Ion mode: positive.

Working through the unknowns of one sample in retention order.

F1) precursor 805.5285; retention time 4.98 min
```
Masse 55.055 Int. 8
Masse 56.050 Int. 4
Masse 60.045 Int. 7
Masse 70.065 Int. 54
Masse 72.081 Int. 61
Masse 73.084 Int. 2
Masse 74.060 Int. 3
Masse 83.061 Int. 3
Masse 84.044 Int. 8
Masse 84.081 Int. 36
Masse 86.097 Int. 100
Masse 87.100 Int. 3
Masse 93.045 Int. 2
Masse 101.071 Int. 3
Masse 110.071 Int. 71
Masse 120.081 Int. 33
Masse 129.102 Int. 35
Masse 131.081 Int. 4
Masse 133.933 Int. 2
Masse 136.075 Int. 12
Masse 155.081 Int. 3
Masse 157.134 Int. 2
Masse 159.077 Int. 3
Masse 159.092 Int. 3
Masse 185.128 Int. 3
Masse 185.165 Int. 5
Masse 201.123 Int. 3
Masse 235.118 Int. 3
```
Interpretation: By mass alone: 136.075 C8H10NO+, 129.102 C6H13N2O+, 120.081 C8H10N+, 110.071 C5H8N3+, 86.097 C5H12N+, 84.081 C5H10N+, 84.044 C4H6NO+, 72.081 C4H10N+, 70.065 C4H8N+, 60.045 C2H6NO+, 55.055 C4H7+. Often a marker: 120.081 (phenylalanine immonium), 110.071 (histidine immonium), 86.097 (leucine or isoleucine immonium); isomers are possible.

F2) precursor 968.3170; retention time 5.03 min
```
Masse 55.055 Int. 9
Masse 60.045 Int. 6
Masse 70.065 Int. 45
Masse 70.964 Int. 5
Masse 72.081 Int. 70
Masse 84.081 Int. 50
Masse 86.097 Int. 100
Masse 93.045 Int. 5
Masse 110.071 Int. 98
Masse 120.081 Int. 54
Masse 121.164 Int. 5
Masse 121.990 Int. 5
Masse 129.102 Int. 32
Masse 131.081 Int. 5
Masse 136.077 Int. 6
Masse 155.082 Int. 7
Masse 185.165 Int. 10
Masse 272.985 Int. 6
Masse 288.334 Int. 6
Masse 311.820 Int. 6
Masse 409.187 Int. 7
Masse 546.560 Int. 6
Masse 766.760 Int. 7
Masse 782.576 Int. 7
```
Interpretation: By mass alone: 155.082 C7H11N2O2+, 131.081 C5H11N2O2+, 129.102 C6H13N2O+, 120.081 C8H10N+, 110.071 C5H8N3+, 93.045 C5H5N2+, 86.097 C5H12N+, 84.081 C5H10N+, 72.081 C4H10N+, 70.065 C4H8N+, 60.045 C2H6NO+, 55.055 C4H7+. Often a marker: 120.081 (phenylalanine immonium), 110.071 (histidine immonium), 86.097 (leucine or isoleucine immonium); isomers are possible.

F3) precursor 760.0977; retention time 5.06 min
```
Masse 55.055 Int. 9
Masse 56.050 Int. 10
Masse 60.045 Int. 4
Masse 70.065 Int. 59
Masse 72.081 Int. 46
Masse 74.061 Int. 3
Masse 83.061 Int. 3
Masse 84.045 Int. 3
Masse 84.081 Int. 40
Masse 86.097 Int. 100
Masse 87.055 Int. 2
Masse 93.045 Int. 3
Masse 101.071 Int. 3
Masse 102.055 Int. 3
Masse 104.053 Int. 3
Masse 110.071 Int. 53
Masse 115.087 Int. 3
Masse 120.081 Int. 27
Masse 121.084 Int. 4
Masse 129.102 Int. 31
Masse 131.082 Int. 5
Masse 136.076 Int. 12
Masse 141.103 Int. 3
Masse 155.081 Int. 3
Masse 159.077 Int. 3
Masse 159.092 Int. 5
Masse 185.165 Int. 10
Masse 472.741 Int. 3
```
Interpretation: By mass alone: 136.076 C8H10NO+, 129.102 C6H13N2O+, 120.081 C8H10N+, 110.071 C5H8N3+, 86.097 C5H12N+, 84.081 C5H10N+, 72.081 C4H10N+, 70.065 C4H8N+, 56.050 C3H6N+, 55.055 C4H7+. Often a marker: 120.081 (phenylalanine immonium), 110.071 (histidine immonium), 86.097 (leucine or isoleucine immonium); isomers are possible.
